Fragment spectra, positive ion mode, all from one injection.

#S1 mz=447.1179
92.0491/11 C6H6N+, 99.0549/18 C4H7N2O+, 108.0440/13 C6H6NO+, 147.0787/5, 156.0110/44 C6H6NO2S+, 254.0588/100 C10H12N3O3S+
Call: [M+NH4]+ of C16H19N3O9S, probably Cc1cc(N(C2OC(C(=O)O)C(O)C(O)C2O)S(=O)(=O)c2ccc(N)cc2)no1. Confidence 0.72. Elutes at 6.1 min. Collision energy 35.
Structure candidates for C16H19N3O9S [M+NH4]+, most likely first: Cc1cc(N(C2OC(C(=O)O)C(O)C(O)C2O)S(=O)(=O)c2ccc(N)cc2)no1: 0.72; other: 0.28

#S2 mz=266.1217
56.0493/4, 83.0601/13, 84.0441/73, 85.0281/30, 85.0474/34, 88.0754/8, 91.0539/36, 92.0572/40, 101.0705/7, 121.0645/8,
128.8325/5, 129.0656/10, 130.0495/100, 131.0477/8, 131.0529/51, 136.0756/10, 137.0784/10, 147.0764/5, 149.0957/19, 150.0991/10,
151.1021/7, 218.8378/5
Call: [M+H]+ of C13H16N2O4, probably Phenylacetylglutamine, NC(=O)CCC(NC(=O)Cc1ccccc1)C(=O)O. What was isolated is the M+1 isotope of that ion. Confidence 0.73. Elutes at 6.1 min. Collision energy 35.

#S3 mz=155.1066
41.0384/8 C3H5+, 42.0337/6, 43.0177/5 C2H3O+, 55.0176/99 C3H3O+, 55.0541/17 C4H7+, 56.0210/43, 56.0573/8, 59.0602/33, 67.0540/87 C5H7+, 68.0574/41,
69.0696/8 C5H9+, 72.0442/7, 73.0281/21 C3H5O2+, 81.0697/6 C6H9+, 91.0540/29 C7H7+, 92.0573/24, 93.0696/32 C7H9+, 94.0730/18, 95.0853/100 C7H11+, 96.0886/54,
109.1009/18 C8H13+, 110.1043/16, 111.0995/7, 119.0853/14 C9H11+, 120.0886/17, 137.0959/7 C9H13O+, 137.1152/9, 138.0992/25
Call: Ion C9H15O2+, likely [M+H]+ of C9H14O2; structure open. Confidence 0.87. The spectrum may be mixed. Elutes at 6.1 min. Collision energy 35.
Structure candidates for C9H14O2 [M+H]+, most likely first: Octahydrocoumarin, trans-(-)-, O=C1CCC2CCCCC2O1: 0.09; 3-cyclohexylprop-2-enoic acid, O=C(O)C=CC1CCCCC1: 0.05; other: 0.86

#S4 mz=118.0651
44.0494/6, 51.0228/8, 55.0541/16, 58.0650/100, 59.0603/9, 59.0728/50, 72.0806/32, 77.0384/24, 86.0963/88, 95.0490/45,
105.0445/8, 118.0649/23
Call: The ion is C8H8N+. The spectrum may be mixed. Elutes at 6.1 min. Collision energy 35.

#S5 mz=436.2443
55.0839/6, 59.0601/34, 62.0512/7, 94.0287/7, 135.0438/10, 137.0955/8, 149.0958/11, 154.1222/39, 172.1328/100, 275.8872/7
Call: Formula candidates: C22H34N3O6+ (score 0.55, explains 81%). Top candidate: [M+H]+ of C22H33N3O6. Assuming C22H34N3O6+: peaks explained: 172.1328 C9H18NO2+, 154.1222 C9H16NO+, 149.0958 C10H13O+, 137.0955 C9H13O+, 135.0438 C8H7O2+, 94.0287 C5H4NO+, 59.0601 C2H7N2+. Elutes at 6.1 min. Collision energy 35.

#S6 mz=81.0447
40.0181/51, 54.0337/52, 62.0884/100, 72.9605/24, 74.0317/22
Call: Tentative composition C4H5N2+. Possibly formed in the source. Some main peaks are unassigned, so the spectrum may be mixed. Elutes at 6.2 min. Collision energy 35.

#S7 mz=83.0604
42.0336/100 C2H4N+, 83.0600/7 C4H7N2+ precursor
Call: The ion is C4H7N2+. Confidence 0.99. Elutes at 6.2 min. Collision energy 35.

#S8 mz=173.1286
41.0384/12 C3H5+, 42.0336/33 C2H4N+, 44.0493/21 C2H6N+, 55.0176/72 C3H3O+, 55.0541/5 C4H7+, 56.0210/25, 67.0540/26 C5H7+, 68.0573/30, 69.0695/19 C5H9+, 71.0489/6 C4H7O+,
71.0603/9 C3H7N2+, 73.0281/6 C3H5O2+, 76.9223/6, 86.0961/100 C5H12N+, 87.8682/7, 92.0573/23, 93.0696/10 C7H9+, 94.0728/14, 95.0851/18 C7H11+, 96.0885/67,
110.1040/22, 120.0886/13, 127.1229/12 C7H15N2+, 138.0989/29, 155.1256/52, 155.1761/6, 156.1096/8, 173.1279/20 C8H17N2O2+ precursor
Call: Ion C8H17N2O2+, likely [M+H]+ of C8H16N2O2; structure open. A better scan would help confirm this. Confidence 0.73. The spectrum may be mixed. Elutes at 6.2 min. Collision energy 35.
Structure candidates for C8H16N2O2 [M+H]+, most likely first: CC(N)=NC(CC(C)C)C(=O)O (in silico): 0.10; other: 0.90

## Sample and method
Organism or sample type: Homo sapiens
Instrument: Thermo Orbitrap Fusion Lumos Tribrid
Time: day 28 after CAR T infusion
Method: HILIC positive
Material: bone marrow serum
Treatment: CD19 CAR T cell therapy
Clinical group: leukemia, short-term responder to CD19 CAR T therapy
This injection: sample source: Bone marrow serum
Study: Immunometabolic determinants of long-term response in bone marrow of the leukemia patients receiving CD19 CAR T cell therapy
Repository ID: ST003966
